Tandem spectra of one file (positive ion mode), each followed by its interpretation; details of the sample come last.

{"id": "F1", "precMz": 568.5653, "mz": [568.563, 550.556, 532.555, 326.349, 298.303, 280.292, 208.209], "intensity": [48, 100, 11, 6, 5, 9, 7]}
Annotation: A weak lead: Cer 36:0;O2, C36H73NO3, [M+H]+. This scan alone may not settle the call. tR 11.9 min.
Peaks:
  550.556 = C36H72NO2+ (loss of H2O)
  568.563 = precursor

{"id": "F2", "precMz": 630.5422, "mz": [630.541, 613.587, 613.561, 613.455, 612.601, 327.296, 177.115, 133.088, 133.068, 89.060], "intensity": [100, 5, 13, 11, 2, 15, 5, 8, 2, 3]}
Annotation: Composition C38H73NNaO4+; not identified further. This ion alone may not settle the call. tR 11.7 min.

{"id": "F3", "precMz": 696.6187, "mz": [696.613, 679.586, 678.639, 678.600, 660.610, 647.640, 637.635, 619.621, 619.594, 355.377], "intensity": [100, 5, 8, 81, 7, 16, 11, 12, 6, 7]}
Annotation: Tentative composition C42H82NO6+. This scan alone may not settle the call. tR 11.7 min.
Peaks:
  678.600 = C42H80NO5+ (loss of H2O)
  679.586 = C42H79O6+ (loss of NH3)
  696.613 = precursor

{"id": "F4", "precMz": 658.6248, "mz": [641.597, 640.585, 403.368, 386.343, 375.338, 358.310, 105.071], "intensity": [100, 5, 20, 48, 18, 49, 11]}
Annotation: Tentative composition C42H80N3O2+. tR 11.8 min.
Ranked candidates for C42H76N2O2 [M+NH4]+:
  CCCCCCCCCCCCCCCCCC(=O)NCc1cccc(CNC(=O)CCCCCCCCCCCCCCC)c1 (in silico), p=20%
  none of these, p=80%
Peaks:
  105.071 = C8H9+
  358.310 = C24H40NO+
  375.338 = C24H43N2O+
  386.343 = C26H44NO+
  403.368 = C26H47N2O+
  641.597 = C42H77N2O2+ (loss of NH3)

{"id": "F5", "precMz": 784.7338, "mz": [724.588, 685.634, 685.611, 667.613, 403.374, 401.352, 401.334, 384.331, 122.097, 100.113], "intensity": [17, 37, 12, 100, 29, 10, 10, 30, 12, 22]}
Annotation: Low-mass fragments fit 122.097 C8H12N+, 100.113 C6H14N+. tR 11.8 min.

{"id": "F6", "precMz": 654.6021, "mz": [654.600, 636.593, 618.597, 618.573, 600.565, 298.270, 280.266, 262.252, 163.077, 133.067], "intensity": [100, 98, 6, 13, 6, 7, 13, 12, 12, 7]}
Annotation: Likely the lipid Cer 40:1;O4 (C40H79NO5, [M+H]+). tR 12.1 min.
Peaks:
  133.067 = C9H9O+
  163.077 = C10H11O2+
  262.252 = C18H32N+
  280.266 = C18H34NO+
  636.593 = C40H78NO4+ (loss of H2O)
  654.600 = precursor

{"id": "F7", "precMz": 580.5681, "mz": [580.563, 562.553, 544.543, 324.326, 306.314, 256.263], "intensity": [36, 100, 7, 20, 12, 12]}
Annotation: A weak lead: Cer 37:1;O2, C37H73NO3, [M+H]+. tR 11.8 min.
Peaks:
  256.263 = C16H34NO+
  306.314 = C21H40N+
  324.326 = C21H42NO+
  544.543 = C37H70NO+ (loss of 2 H2O)
  562.553 = C37H72NO2+ (loss of H2O)
  580.563 = precursor

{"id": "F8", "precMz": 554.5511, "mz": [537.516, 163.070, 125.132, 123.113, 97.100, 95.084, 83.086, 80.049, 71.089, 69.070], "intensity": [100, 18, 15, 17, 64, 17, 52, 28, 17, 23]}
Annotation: Tentative composition C35H72NO3+. tR 12.0 min.
Peaks:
  69.070 = C5H9+
  83.086 = C6H11+
  97.100 = C7H13+
  125.132 = C9H17+

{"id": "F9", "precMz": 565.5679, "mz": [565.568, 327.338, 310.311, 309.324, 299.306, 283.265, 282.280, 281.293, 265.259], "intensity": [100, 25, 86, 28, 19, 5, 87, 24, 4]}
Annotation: Likely N-[2-(hexadecanoylamino)ethyl]octadecanamide, CCCCCCCCCCCCCCCCCC(=O)NCCNC(=O)CCCCCCCCCCCCCCC or a close isomer (C36H72N2O2, [M+H]+). tR 12.1 min.
Ranked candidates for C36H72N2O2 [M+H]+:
  N-[2-(hexadecanoylamino)ethyl]octadecanamide, CCCCCCCCCCCCCCCCCC(=O)NCCNC(=O)CCCCCCCCCCCCCCC, p=73%
  none of these, p=27%
Peaks:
  282.280 = C18H36NO+
  283.265 = C18H35O2+
  299.306 = C18H39N2O+
  310.311 = C20H40NO+
  327.338 = C20H43N2O+
  565.568 = precursor

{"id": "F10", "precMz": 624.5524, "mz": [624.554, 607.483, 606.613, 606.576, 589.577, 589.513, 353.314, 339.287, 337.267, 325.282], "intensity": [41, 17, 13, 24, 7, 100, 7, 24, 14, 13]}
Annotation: Composition C38H74NO5+; not identified further. This scan alone may not settle the call. tR 11.6 min.

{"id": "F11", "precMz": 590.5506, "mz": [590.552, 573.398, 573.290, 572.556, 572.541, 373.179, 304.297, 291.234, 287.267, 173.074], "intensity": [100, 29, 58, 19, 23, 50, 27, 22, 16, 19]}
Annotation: Composition C38H72NO3+; not identified further. This ion alone may not settle the call. tR 11.7 min.

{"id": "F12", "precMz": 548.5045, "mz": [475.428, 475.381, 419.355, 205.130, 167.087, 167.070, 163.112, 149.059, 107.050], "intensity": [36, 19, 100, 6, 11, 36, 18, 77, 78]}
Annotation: [M+NH4]+ of C35H62O3; a weak lead is Irganox 1076, CCCCCCCCCCCCCCCCCCOC(=O)CCc1cc(C(C)(C)C)c(O)c(C(C)(C)C)c1 or something close to it. Likely class: Fatty Acyls. tR 11.6 min.
Ranked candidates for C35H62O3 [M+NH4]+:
  Irganox 1076, CCCCCCCCCCCCCCCCCCOC(=O)CCc1cc(C(C)(C)C)c(O)c(C(C)(C)C)c1, p=59%
  octadecyl 3-(2,3-ditert-butyl-4-hydroxyphenyl)propanoate, CCCCCCCCCCCCCCCCCCOC(=O)CCc1ccc(O)c(C(C)(C)C)c1C(C)(C)C, p=6%
  octadecyl 3-(2,6-ditert-butyl-4-hydroxyphenyl)propanoate, CCCCCCCCCCCCCCCCCCOC(=O)CCc1c(C(C)(C)C)cc(O)cc1C(C)(C)C, p=5%
  CC(C)CCCCCCCCCCCCCCCOC(=O)CCc1cc(C(C)(C)C)c(O)c(C(C)(C)C)c1, p=3%
  none of these, p=27%
Peaks:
  107.050 = C7H7O+
  149.059 = C9H9O2+
  163.112 = C11H15O+
  167.070 = C9H11O3+
  167.087 = C13H11+
  419.355 = C27H47O3+

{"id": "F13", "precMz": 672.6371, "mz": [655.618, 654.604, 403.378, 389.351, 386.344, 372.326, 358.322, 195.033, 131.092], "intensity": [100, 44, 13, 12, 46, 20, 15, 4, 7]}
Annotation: Likely inorganic or metal-containing ion. This scan alone may not settle the call. tR 12.1 min.

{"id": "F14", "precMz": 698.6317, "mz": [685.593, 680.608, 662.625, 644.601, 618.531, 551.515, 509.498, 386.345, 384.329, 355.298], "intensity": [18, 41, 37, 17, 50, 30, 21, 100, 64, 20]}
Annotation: Tentative composition C42H84NO6+. This scan alone may not settle the call. tR 11.9 min.

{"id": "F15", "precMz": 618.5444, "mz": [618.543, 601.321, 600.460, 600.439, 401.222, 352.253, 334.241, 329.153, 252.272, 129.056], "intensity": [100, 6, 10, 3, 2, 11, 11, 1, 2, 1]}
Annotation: Composition C37H73NNaO4+; not identified further. This ion alone may not settle the call. tR 11.6 min.

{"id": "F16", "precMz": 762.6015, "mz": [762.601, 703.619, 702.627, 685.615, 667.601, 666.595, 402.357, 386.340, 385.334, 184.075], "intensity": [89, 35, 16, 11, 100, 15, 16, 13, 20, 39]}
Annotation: Ion C42H85NO8P+, likely [M+H]+ of C42H84NO8P; structure open. Likely class: Glycerophospholipids. tR 11.5 min.
Peaks:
  385.334 = C23H45O4+
  402.357 = C23H48NO4+
  666.595 = C41H81NO3P+ (loss of CH4O5)
  762.601 = precursor

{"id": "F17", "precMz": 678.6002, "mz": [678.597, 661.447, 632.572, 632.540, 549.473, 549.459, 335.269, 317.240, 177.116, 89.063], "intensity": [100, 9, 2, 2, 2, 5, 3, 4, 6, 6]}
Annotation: Tentative composition C40H81NNaO5+. This ion alone may not settle the call. tR 11.9 min.

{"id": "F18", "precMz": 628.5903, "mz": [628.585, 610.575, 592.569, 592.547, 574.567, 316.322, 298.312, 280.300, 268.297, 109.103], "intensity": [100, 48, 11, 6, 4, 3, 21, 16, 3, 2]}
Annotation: Likely the lipid Cer 38:0;O4 (C38H77NO5, [M+H]+). tR 11.7 min.
Peaks:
  109.103 = C8H13+
  280.300 = C19H38N+
  298.312 = C19H40NO+
  316.322 = C19H42NO2+
  592.569 = C38H74NO3+ (loss of 2 H2O)
  610.575 = C38H76NO4+ (loss of H2O)
  628.585 = precursor

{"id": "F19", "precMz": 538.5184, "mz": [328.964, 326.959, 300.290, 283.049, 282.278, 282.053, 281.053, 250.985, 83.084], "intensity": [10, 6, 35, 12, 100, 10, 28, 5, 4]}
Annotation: Tentative composition C34H68NO3+. This scan alone may not settle the call. tR 11.7 min.
Peaks:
  282.278 = C18H36NO+
  300.290 = C18H38NO2+

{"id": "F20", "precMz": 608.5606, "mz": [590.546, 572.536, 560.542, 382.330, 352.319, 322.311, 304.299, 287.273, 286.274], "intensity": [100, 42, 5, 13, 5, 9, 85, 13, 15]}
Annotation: Composition C38H74NO4+; not identified further. tR 11.7 min.
Peaks:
  286.274 = C17H36NO2+
  287.273 = C21H35+
  304.299 = C21H38N+
  322.311 = C21H40NO+
  352.319 = C22H42NO2+
  382.330 = C23H44NO3+
  560.542 = C37H70NO2+ (loss of CH4O2)
  572.536 = C38H70NO2+ (loss of 2 H2O)

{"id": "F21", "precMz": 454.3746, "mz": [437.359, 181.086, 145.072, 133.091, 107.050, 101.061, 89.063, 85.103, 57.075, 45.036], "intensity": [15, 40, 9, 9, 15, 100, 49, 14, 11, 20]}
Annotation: Low-mass fragments fit 101.061 C5H9O2+, 85.103 C6H13+. tR 11.8 min.

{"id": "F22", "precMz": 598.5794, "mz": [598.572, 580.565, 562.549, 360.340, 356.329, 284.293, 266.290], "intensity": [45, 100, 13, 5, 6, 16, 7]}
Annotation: Ion C37H76NO4+, likely [M+H]+ of C37H75NO4; structure open. Likely class: Sphingolipids. This scan alone may not settle the call. tR 12.1 min.
Peaks:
  580.565 = C37H74NO3+ (loss of H2O)
  598.572 = precursor

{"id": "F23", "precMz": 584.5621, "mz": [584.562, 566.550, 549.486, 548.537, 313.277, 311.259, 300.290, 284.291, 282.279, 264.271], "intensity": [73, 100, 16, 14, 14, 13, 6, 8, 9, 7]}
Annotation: Ion C36H74NO4+, likely [M+H]+ of C36H73NO4; structure open. Likely class: Sphingolipids. tR 11.6 min.
Peaks:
  264.271 = C18H34N+
  282.279 = C18H36NO+
  300.290 = C18H38NO2+
  311.259 = C19H35O3+
  313.277 = C19H37O3+
  548.537 = C36H70NO2+ (loss of 2 H2O)
  566.550 = C36H72NO3+ (loss of H2O)
  584.562 = precursor

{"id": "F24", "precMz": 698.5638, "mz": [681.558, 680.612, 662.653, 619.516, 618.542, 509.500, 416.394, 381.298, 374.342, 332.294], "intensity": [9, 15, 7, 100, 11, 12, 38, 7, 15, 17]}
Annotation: Likely inorganic or metal-containing ion. This scan alone may not settle the call. tR 11.6 min.

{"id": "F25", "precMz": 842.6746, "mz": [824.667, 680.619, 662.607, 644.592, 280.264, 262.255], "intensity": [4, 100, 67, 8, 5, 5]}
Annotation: A weak lead: HexCer 42:2;O4, C48H91NO10, [M+H]+. tR 11.8 min.
Peaks:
  262.255 = C18H32N+
  280.264 = C18H34NO+
  662.607 = C42H80NO4+
  680.619 = C42H82NO5+
  824.667 = C48H90NO9+ (loss of H2O)

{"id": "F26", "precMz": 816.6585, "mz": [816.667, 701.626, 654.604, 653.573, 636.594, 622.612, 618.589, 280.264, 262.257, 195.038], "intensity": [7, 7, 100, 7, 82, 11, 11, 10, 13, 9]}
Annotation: A weak lead: HexCer 40:1;O4, C46H89NO10, [M+H]+. tR 11.8 min.
Peaks:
  280.264 = C18H34NO+
  618.589 = C40H76NO3+
  622.612 = C40H80NO3+
  636.594 = C40H78NO4+
  653.573 = C40H77O6+
  654.604 = C40H80NO5+
  701.626 = C42H85O7+
  816.667 = precursor

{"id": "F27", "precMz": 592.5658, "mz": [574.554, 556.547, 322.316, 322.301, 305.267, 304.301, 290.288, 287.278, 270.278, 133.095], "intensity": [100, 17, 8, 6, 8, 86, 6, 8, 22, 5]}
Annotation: Likely the lipid Cer 38:2;O2 (C38H73NO3, [M+H]+). tR 11.9 min.
Peaks:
  270.278 = C17H36NO+
  290.288 = C20H36N+
  304.301 = C21H38N+
  556.547 = C38H70NO+ (loss of 2 H2O)
  574.554 = C38H72NO2+ (loss of H2O)

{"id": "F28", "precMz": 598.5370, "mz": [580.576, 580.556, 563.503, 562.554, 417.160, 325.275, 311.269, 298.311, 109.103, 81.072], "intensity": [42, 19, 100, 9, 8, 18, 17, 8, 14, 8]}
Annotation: Ion C36H72NO5+, likely [M+NH4]+ of C36H68O5; structure open. This scan alone may not settle the call. tR 11.6 min.
Peaks:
  298.311 = C19H40NO+
  325.275 = C20H37O3+
  563.503 = C36H67O4+ (loss of H2O + NH3)

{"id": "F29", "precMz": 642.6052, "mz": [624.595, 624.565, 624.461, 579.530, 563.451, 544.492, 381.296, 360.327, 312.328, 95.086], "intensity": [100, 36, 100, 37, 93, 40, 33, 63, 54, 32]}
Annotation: A weak lead: Cer 39:0;O4, C39H79NO5, [M+H]+. tR 11.6 min.

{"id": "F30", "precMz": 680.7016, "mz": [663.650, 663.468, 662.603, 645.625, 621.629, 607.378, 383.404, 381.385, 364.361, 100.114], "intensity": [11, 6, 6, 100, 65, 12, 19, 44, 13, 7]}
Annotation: Neutral losses: C3H9N to 621.629. Low-mass fragments fit 100.114 C6H14N+. tR 11.8 min.

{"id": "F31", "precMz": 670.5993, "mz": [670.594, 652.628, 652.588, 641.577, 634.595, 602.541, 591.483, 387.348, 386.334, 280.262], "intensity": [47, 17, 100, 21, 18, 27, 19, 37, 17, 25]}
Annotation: Tentative composition C40H80NO6+. tR 11.8 min.
Peaks:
  387.348 = C23H47O4+
  602.541 = C35H72NO6+ (loss of C5H8)
  641.577 = C39H77O6+ (loss of CH3N)
  652.588 = C40H78NO5+ (loss of H2O)
  670.594 = precursor

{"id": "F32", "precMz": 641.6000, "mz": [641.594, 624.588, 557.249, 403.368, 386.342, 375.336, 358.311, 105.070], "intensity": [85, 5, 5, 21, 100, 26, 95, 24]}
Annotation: Ion C42H77N2O2+, likely [M+H]+ of C42H76N2O2; structure open. tR 11.8 min.
Ranked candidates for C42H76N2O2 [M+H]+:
  CCCCCCCCCCCCCCCCCC(=O)NCc1cccc(CNC(=O)CCCCCCCCCCCCCCC)c1 (in silico), p=21%
  none of these, p=79%
Peaks:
  105.070 = C8H9+
  358.311 = C24H40NO+
  375.336 = C24H43N2O+
  386.342 = C26H44NO+
  403.368 = C26H47N2O+
  641.594 = precursor

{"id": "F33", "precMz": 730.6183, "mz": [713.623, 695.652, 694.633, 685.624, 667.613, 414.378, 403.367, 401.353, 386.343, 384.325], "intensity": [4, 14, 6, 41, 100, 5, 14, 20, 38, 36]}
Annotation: Formula candidates: C42H84NO8+, score 0.60. The first would be C42H83NO8 as [M+H]+. Under C42H84NO8+: main product ions: 386.343 C26H44NO+, 384.325 C26H42NO+. tR 12.0 min.

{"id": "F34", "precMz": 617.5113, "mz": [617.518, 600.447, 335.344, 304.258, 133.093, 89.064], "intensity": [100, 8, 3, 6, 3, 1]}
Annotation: Tentative composition C37H70NaO5+. This ion alone may not settle the call. tR 11.9 min.

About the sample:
Source given for the study: unidentified soil organisms
MS platform: TripleTOF 5600
Method: positive mode, TripleTOF 5600
Material: soil
Project: Nitrogen deposition soil samples
